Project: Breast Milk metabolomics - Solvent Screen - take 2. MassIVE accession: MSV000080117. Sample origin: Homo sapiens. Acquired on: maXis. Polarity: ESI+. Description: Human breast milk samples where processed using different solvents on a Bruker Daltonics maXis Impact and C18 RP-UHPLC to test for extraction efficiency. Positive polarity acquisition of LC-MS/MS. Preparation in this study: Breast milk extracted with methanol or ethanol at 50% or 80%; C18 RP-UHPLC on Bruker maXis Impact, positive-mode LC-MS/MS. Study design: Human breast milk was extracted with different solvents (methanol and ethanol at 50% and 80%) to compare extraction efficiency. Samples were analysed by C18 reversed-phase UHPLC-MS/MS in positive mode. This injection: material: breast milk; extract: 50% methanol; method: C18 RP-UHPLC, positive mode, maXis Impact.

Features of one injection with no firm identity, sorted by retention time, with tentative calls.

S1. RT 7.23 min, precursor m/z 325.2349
91.0550	241 (C7H7+)
95.0847	138
97.1007	103 (C7H13+)
105.0630	111
107.0509	129 (C7H7O+)
107.0866	120 (C8H11+)
122.0692	249
125.0973	112 (C8H13O+)
152.1132	100
155.0920	104
161.1033	108
164.1205	103
167.0181	108
167.0541	103
173.0108	149
186.2216	165
189.0392	98
221.0185	101
293.2111	999 (C16H30NaO3+ (loss of CH4O))
293.3142	100
294.2139	225
325.2321	173 (C17H34NaO4+ precursor)
Result: Ion formula probably C17H34NaO4+. Another ion of the same compound would help confirm this. (p = 0.80)

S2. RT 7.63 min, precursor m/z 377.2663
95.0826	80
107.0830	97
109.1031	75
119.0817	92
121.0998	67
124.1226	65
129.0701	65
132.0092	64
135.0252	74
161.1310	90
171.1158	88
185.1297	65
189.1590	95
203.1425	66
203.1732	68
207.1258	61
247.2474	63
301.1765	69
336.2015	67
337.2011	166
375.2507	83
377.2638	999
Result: Composition C21H38NaO4+; not identified further. Another ion of the same compound would help confirm this.

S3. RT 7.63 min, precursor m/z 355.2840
81.0704	373 (C6H9+)
91.0540	267 (C7H7+)
93.0687	351 (C7H9+)
95.0853	999 (C7H11+)
105.0695	313 (C8H9+)
107.0843	493 (C8H11+)
109.1009	866 (C8H13+)
119.0843	392 (C9H11+)
121.1005	568 (C9H13+)
123.1169	416 (C9H15+)
133.1015	717 (C10H13+)
135.1172	320 (C10H15+)
137.1321	246 (C10H17+)
147.1158	574 (C11H15+)
149.1313	326 (C11H17+)
161.1318	456 (C12H17+)
163.1478	447 (C12H19+)
175.1472	480 (C13H19+)
189.1622	202 (C14H21+)
245.2260	641 (C18H29+)
263.2365	986 (C18H31O+ (loss of C3H8O3))
337.2717	245 (C21H37O3+ (loss of H2O))
Result: C21H39O4+; most likely C21H38O4 as [M+H]+. No structure assigned. (p = 0.93)

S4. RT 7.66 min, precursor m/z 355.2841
81.0694	393 (C6H9+)
91.0539	246 (C7H7+)
93.0691	447 (C7H9+)
95.0854	999 (C7H11+)
105.0698	322 (C8H9+)
107.0845	395 (C8H11+)
109.1004	978 (C8H13+)
119.0853	273 (C9H11+)
121.1008	209 (C9H13+)
123.1162	589 (C9H15+)
133.1003	554 (C10H13+)
137.1315	215 (C10H17+)
147.1174	501 (C11H15+)
149.1325	511 (C11H17+)
151.1474	181 (C11H19+)
161.1317	622 (C12H17+)
163.1479	360 (C12H19+)
175.1482	232 (C13H19+)
245.2257	441 (C18H29+)
263.2358	927 (C18H31O+ (loss of C3H8O3))
275.1986	206 (C18H27O2+ (loss of C3H12O2))
293.2085	759 (C18H29O3+ (loss of C3H10O))
Result: C21H39O4+; most likely C21H38O4 as [M+H]+. No structure assigned. (p = 0.90)

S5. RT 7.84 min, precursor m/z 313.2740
77.0364	105
79.0543	98 (C6H7+)
81.0683	108 (C6H9+)
86.1054	83
95.0851	495 (C7H11+)
97.1000	240 (C7H13+)
103.0763	177 (C5H11O2+)
107.0849	113 (C8H11+)
109.1002	428 (C8H13+)
119.0820	84
123.0796	102 (C8H11O+)
123.1135	164
124.1183	143
125.0970	93 (C8H13O+)
135.1145	179
147.1190	89
153.1302	80
159.1373	89 (C9H19O2+)
163.1476	83 (C12H19+)
201.1873	93
257.2479	213 (C16H33O2+ (loss of C3H4O))
313.2723	999 (C19H37O3+ precursor)
Result: Ion formula probably C19H37O3+. (p = 0.84)

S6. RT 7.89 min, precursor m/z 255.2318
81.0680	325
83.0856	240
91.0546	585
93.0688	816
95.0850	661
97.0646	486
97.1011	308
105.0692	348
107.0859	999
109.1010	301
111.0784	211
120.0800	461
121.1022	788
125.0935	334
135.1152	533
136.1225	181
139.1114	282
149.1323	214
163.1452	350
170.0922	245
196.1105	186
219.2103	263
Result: Ranked ion formulas (unconfirmed): C16H31O2+ (score 0.52, explains 75%). If C16H31O2+: peaks explained: 219.2103 C16H27+, 139.1114 C9H15O+, 135.1152 C10H15+, 121.1022 C9H13+, 109.1010 C8H13+, 107.0859 C8H11+, 105.0692 C8H9+, 97.1011 C7H13+, 97.0646 C6H9O+, 95.0850 C7H11+, 93.0688 C7H9+, 91.0546 C7H7+, 83.0856 C6H11+, 81.0680 C6H9+. Precursor loses 2 H2O to 219.2103.

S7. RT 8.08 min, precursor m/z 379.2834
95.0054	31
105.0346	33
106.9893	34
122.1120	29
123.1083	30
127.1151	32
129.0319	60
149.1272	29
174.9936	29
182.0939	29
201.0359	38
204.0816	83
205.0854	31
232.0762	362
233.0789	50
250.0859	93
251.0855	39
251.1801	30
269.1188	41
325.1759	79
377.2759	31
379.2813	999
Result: Composition C21H40NaO4+; not identified further. Another ion of the same compound would help confirm this.

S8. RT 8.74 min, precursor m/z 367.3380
95.0854	258 (C7H11+)
105.0692	403 (C8H9+)
107.0852	647 (C8H11+)
109.1028	457 (C8H13+)
117.0720	418
119.0839	249 (C9H11+)
131.0845	612 (C10H11+)
133.1010	375 (C10H13+)
145.1019	999 (C11H13+)
147.1164	491 (C11H15+)
149.1346	318
157.1000	252 (C12H13+)
159.1183	327 (C12H15+)
161.1323	368 (C12H17+)
171.1181	395 (C13H15+)
175.1502	325
185.1318	290 (C14H17+)
199.1492	789 (C15H19+)
213.1658	316 (C16H21+)
247.2418	274 (C18H31+)
365.1056	562
367.3344	361 (C27H43+ precursor)
Result: Ion formula probably C27H43+. (p = 0.55)

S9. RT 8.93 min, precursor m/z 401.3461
81.0701	151 (C6H9+)
95.0864	184 (C7H11+)
107.0873	268
109.1024	167 (C8H13+)
121.1012	269 (C9H13+)
133.1027	169 (C10H13+)
135.1166	192 (C10H15+)
145.1040	169
147.1175	242 (C11H15+)
149.0972	173 (C10H13O+)
149.1347	131
157.1037	325
159.1182	302 (C12H15+)
161.1346	118
163.1492	128 (C12H19+)
173.1339	126 (C13H17+)
175.1131	436 (C12H15O+)
189.1300	115
197.1354	136
365.3232	272 (C27H41+ (loss of 2 H2O))
383.3346	437 (C27H43O+ (loss of H2O))
401.3452	999 (C27H45O2+ precursor)
Result: [M+H]+ of C27H44O2; a weak lead is 7-Oxocholesterol, CC(C)CCCC(C)C1CCC2C3C(=O)C=C4CC(O)CCC4(C)C3CCC12C or something close to it. A better scan would help confirm this. (p = 0.51).
Possible structures for C27H44O2 [M+H]+ (probability): 7-Oxocholesterol, CC(C)CCCC(C)C1CCC2C3C(=O)C=C4CC(O)CCC4(C)C3CCC12C 0.10; CC(C)CCCC(C)C1CCC2C3C(C=O)=C4CC(O)CCC4(C)C3CCC12C 0.04; CC1=C(C=CC2=CCCC3(C)C2CCC3C(C)CCCC(C)C)CC(O)CC1O 0.03; none of these 0.83

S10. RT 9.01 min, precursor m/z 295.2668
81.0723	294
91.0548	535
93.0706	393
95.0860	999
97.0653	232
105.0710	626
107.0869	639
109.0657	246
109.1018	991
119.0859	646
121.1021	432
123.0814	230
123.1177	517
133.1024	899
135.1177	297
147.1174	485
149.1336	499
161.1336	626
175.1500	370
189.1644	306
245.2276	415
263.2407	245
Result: Precursor loses CH4O to 263.2407. Low-mass fragments fit 149.1336 C11H17+, 135.1177 C10H15+, 123.1177 C9H15+, 121.1021 C9H13+, 109.1018 C8H13+, 107.0869 C8H11+, 95.0860 C7H11+, 93.0706 C7H9+.

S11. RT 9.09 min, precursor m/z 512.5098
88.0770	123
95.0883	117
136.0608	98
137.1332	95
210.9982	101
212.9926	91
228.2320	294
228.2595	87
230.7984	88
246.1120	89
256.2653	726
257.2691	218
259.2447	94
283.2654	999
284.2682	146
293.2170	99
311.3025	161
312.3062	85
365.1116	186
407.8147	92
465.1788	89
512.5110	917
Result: Ranked ion formulas (unconfirmed): C32H66NO3+ (score 0.31, explains 55%). Low-mass fragments fit 137.1332 C10H17+, 88.0770 C4H10NO+.

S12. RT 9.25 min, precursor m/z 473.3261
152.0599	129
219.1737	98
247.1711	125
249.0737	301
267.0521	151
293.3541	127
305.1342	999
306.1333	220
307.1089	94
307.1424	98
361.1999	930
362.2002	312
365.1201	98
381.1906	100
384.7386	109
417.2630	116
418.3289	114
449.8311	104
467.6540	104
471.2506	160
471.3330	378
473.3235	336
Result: Ion formula probably C29H45O5+. A better scan would help confirm this. Some main peaks are unassigned, so the spectrum may be mixed.

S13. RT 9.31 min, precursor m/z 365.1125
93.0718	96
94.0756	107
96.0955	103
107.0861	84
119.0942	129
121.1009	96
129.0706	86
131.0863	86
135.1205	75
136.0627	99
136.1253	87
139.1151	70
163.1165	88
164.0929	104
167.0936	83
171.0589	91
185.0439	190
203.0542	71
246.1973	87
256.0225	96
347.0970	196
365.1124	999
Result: Low-mass fragments fit 107.0861 C8H11+.

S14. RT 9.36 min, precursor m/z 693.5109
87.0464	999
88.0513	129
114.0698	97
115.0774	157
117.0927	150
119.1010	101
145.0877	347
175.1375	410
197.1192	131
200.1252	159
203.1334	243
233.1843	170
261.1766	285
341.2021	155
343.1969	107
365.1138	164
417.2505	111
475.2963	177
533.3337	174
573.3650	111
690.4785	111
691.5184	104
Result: Low-mass fragments fit 117.0927 C6H13O2+.

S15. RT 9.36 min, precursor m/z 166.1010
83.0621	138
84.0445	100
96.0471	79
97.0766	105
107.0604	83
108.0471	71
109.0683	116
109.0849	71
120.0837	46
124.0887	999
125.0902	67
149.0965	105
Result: Low-mass fragments fit 83.0621 C4H7N2+.
